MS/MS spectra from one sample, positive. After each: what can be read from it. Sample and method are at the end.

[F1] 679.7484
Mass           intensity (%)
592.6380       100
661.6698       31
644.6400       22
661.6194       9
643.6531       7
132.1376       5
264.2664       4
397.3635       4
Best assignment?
Reads as inorganic or metal-containing ion. Estimated probability 0.80. RT 557 s.

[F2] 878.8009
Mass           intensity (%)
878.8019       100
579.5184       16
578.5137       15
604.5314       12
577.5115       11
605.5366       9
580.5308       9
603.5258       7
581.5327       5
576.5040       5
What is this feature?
No confident formula. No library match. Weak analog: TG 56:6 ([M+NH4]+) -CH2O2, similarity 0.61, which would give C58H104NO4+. RT 626 s.

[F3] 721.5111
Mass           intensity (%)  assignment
356.3893       100            C23H50NO+
357.3936       79
606.5497       21             C41H70N2O+•
451.2194       8
580.5378       6
300.3284       4
Annotation?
Ion formula probably C44H70N2O4P+. Another ion of the same compound would help confirm this. Estimated probability 0.53. RT 749 s.

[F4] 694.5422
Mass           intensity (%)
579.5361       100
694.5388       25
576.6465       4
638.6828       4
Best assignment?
Ion formula probably C37H77NO8P+. Another ion of the same compound would help confirm this. RT 694 s.

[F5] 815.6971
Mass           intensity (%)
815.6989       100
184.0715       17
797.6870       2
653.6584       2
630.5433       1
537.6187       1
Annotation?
Ion formula probably C47H94N2O6P+. What was isolated is the M+2 isotope of that ion. RT 744 s.

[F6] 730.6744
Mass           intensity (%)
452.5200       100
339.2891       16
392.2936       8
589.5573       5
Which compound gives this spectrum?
Ranked ion formulas (unconfirmed): C47H88NO4+ 0.74. Under C47H88NO4+: fragment formulas: 589.5573 C39H73O3+, 452.5200 C31H66N+, 339.2891 C21H39O3+. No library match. RT 539 s.

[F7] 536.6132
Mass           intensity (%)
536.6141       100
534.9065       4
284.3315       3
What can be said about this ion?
Likely formula C37H78N ([M]+, ion C37H78N+). RT 631 s.

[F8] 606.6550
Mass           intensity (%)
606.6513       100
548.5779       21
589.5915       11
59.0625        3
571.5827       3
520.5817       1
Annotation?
Reads as inorganic or metal-containing ion. Estimated probability 0.80. RT 557 s.

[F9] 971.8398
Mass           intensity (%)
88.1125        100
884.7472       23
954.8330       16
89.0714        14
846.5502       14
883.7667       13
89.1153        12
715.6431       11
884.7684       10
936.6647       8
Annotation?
By mass alone: 89.0714 C3H9N2O+, 88.1125 C5H14N+. No confident formula. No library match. RT 630 s.

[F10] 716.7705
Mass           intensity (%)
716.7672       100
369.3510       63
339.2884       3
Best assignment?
Ranked ion formulas (unconfirmed): C49H98NO+ 0.30. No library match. RT 642 s.

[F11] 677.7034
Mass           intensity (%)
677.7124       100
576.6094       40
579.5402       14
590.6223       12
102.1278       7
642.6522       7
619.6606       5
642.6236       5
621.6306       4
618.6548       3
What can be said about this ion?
Reads as inorganic or metal-containing ion. Estimated probability 0.80. RT 580 s.

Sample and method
Source: Mus musculus
Strain: C57BL/6
Material: sciatic nerve
Time: 24 weeks of age
Treatment: high-fat diet, diet reversed to control
Data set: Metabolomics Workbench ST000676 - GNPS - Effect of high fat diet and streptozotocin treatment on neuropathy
